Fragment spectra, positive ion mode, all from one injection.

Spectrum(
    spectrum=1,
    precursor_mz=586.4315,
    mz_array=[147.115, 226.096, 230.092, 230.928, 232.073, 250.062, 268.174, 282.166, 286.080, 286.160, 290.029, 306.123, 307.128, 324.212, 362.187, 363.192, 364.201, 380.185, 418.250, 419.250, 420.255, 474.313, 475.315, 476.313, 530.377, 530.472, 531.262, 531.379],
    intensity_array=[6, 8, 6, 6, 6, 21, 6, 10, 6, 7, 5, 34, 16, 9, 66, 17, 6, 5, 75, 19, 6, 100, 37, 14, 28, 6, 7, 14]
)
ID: Ion C36H61NO3P+, likely [M+H]+ of C36H60NO3P; structure open. Class: Benzene and substituted derivatives. RT = 521 s.
Assigned peaks: 530.377 C32H53NO3P+ (C4H8 lost); 474.313 C28H45NO3P+; 418.250 C24H37NO3P+; 364.201 C20H31NO3P+; 362.187 C20H29NO3P+; 306.123 C16H21NO3P+; 286.160 C21H20N+; 230.092 C10H17NO3P+; 147.115 C11H15+
Ranked candidates for C36H60NO3P [M+H]+: 0.11 CCCCN(CCCC)P(=O)(Oc1ccc(C(C)(C)C)cc1C(C)(C)C)Oc1ccc(C(C)(C)C)cc1C(C)(C)C (in silico); 0.03 CC(C)(C)c1cc(C(C)(C)C)c(OP(N)(=O)Oc2c(C(C)(C)C)cc(C(C)(C)C)cc2C(C)(C)C)c(C(C)(C)C)c1 (in silico); 0.86 none of these

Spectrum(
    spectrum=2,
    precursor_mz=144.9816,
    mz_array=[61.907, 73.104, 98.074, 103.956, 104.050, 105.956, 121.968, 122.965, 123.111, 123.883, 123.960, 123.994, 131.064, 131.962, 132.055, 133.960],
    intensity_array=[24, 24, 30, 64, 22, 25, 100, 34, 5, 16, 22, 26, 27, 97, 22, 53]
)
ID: Likely inorganic or metal-containing ion. RT = 544 s

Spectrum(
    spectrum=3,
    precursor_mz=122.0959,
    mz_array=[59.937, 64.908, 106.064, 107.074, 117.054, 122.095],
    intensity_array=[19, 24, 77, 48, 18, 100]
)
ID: Tentatively N,N-Dimethylaniline, CN(C)c1ccccc1 (C8H11N, [M+H]+). RT = 542 s.
Assigned peaks: 122.095 C8H12N+ precursor; 106.064 C7H8N+ (CH4 lost)
Ranked candidates for C8H11N [M+H]+: 0.60 N,N-Dimethylaniline, CN(C)c1ccccc1; 0.06 2,4,6-Trimethylpyridine, Cc1cc(C)nc(C)c1; 0.34 none of these

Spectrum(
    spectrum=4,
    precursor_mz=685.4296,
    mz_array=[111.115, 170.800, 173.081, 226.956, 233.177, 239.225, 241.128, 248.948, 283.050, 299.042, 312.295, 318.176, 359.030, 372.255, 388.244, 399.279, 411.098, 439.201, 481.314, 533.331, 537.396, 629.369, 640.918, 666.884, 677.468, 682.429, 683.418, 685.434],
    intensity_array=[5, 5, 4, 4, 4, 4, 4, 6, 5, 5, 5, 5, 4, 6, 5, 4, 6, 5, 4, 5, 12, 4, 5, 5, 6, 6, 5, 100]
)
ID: Ion formula probably C42H63NaO4P+. This ion alone may not settle the call. RT = 542 s

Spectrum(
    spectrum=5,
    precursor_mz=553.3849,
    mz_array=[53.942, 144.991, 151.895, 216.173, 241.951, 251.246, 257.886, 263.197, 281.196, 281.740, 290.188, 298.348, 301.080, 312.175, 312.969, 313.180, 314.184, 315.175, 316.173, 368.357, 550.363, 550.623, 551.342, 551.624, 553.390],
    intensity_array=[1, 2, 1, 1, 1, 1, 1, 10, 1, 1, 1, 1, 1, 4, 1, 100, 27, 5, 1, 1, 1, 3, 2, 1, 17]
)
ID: Ion formula probably C30H58NaO5S+. A better scan would help confirm this. RT = 546 s.
Ranked candidates for C30H58O5S [M+Na]+: 0.20 Didodecyl 3,3'-sulphinylbispropionate, CCCCCCCCCCCCOC(=O)CC[S+]([O-])CCC(=O)OCCCCCCCCCCCC; 0.80 none of these

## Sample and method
Acquired on: maXis
Extract: methanol
Dose: 10 µM
Run type: standard
Data set: NIH Pharmacologically Active Library
